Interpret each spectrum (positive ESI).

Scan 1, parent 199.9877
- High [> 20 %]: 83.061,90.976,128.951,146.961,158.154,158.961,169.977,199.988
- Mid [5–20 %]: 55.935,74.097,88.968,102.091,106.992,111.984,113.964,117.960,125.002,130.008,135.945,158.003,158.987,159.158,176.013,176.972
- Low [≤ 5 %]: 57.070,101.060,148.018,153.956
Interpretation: Reads as iron adduct ion (FeC5H8N2O3+). A better scan would help confirm this. Estimated probability 0.94. RT = 3.5 min

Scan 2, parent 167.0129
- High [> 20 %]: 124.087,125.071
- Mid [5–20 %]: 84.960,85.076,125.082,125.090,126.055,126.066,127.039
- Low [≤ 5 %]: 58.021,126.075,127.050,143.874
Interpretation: Reads as iron adduct ion (FeC5H12ONa+). A better scan would help confirm this. Estimated probability 0.90. RT = 3.5 min

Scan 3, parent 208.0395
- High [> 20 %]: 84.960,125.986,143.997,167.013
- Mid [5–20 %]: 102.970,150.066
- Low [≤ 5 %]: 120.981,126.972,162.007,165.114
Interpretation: Reads as calcium adduct ion (CaC7H10N3O2+). Estimated probability 0.60. RT = 3.6 min

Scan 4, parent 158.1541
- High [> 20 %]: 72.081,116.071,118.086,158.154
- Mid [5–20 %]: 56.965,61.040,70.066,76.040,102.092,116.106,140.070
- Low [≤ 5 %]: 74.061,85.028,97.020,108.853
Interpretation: Likely formula C9H19NO ([M+H]+, ion C9H20NO+). RT = 3.6 min

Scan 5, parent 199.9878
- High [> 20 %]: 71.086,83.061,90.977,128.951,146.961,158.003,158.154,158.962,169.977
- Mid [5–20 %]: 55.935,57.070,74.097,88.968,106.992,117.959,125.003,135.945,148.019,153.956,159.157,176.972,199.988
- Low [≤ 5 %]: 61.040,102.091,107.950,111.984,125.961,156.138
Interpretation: Reads as iron adduct ion (FeC5H8N2O3+). Estimated probability 0.93. RT = 3.6 min

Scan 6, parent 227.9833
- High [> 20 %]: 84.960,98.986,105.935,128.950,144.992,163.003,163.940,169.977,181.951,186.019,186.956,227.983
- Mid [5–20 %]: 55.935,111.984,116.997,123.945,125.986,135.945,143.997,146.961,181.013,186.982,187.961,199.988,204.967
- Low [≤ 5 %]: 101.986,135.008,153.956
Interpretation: Likely inorganic or metal-containing ion. Estimated probability 0.80. RT = 3.6 min

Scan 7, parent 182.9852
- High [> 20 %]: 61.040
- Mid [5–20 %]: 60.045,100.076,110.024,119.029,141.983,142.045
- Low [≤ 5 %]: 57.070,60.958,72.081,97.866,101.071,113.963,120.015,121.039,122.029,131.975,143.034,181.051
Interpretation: Likely inorganic or metal-containing ion. A better scan would help confirm this. Estimated probability 0.78. RT = 3.7 min

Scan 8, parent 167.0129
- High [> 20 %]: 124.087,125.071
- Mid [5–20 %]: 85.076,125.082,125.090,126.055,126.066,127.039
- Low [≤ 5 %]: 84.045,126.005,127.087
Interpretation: Reads as iron adduct ion (FeC5H12ONa+). A better scan would help confirm this. Estimated probability 0.90. RT = 3.7 min

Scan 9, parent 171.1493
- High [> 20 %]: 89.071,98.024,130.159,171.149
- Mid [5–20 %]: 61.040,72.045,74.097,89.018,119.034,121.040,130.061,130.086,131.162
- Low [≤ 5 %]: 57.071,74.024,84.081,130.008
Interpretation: Tentative composition C9H19N2O+. The call may need more than this one scan. Much of the strong signal is not assigned to this ion. RT = 3.8 min

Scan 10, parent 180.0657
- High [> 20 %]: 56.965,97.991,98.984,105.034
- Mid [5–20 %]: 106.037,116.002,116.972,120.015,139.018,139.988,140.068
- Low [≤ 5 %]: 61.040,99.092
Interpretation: Composition C9H10NO3+; not identified further. Much of the strong signal is not assigned to this ion. RT = 3.8 min

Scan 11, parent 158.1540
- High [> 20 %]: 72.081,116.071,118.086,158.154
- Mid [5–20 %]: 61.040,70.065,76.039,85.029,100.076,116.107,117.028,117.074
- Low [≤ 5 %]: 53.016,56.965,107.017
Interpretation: Likely formula C9H19NO ([M+H]+, ion C9H20NO+). Much of the strong signal is not assigned to this ion. RT = 3.8 min

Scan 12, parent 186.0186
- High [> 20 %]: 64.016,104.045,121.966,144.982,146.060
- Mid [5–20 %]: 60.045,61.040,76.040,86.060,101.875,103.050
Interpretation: Low-mass fragments fit 76.040 C2H6NO2+, 60.045 C2H6NO+. RT = 3.9 min

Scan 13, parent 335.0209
- High [> 20 %]: 255.065 [C15H11O4+ (loss of SO3)],256.069
- Mid [5–20 %]: 90.977,116.036,158.964,202.840,335.023 [C15H11O7S+ precursor]
Interpretation: Tentative composition C15H11O7S+. A better scan would help confirm this. Estimated probability 0.67. RT = 3.9 min

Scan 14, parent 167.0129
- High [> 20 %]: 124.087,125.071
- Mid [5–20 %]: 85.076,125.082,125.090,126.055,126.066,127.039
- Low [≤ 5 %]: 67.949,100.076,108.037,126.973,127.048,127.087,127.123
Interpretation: Reads as iron adduct ion (FeC5H12ONa+). A better scan would help confirm this. Estimated probability 0.90. RT = 3.9 min

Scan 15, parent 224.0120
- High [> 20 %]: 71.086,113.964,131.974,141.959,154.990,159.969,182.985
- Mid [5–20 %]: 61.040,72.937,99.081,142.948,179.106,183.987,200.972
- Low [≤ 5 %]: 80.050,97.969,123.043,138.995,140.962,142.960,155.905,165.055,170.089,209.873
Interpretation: Likely inorganic or metal-containing ion. Estimated probability 0.80. RT = 3.9 min

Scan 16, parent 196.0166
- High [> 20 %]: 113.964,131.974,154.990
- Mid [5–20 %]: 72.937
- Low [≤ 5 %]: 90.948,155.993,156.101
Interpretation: Likely inorganic or metal-containing ion. Estimated probability 0.80. RT = 3.9 min

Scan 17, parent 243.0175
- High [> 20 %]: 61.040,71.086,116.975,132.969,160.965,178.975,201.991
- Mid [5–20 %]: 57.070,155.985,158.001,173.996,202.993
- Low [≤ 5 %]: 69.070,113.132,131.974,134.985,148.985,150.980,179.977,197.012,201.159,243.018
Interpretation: Likely inorganic or metal-containing ion. Estimated probability 0.80. RT = 3.9 min

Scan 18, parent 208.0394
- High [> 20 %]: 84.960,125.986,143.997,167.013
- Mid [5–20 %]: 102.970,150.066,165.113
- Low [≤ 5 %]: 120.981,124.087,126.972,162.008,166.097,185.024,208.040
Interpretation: Reads as calcium adduct ion (CaC7H10N3O2+). Estimated probability 0.60. RT = 4.0 min

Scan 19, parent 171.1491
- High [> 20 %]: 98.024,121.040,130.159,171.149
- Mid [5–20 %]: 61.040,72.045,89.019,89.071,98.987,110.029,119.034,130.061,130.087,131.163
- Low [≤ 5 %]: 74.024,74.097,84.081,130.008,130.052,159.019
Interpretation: Tentative composition C9H19N2O+. The call may need more than this one scan. Much of the strong signal is not assigned to this ion. RT = 4.0 min

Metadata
Sample origin: Rattus norvegicus
Acquired on: Q Exactive
Preparation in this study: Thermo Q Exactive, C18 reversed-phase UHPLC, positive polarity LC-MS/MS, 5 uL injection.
Material: urine
Method: C18 RP-UHPLC, Q Exactive, positive mode
